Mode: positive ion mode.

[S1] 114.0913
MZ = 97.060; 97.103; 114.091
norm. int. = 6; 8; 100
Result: Ion formula C6H12NO+; adduct and structure open. A better scan would help confirm this. Retention time: 1.5 min.

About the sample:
Species: Homo sapiens
MS platform: maXis (Bruker Daltonics maXis series)
Preparation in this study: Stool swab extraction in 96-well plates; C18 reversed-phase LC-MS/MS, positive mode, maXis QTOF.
Material: human stool
Project: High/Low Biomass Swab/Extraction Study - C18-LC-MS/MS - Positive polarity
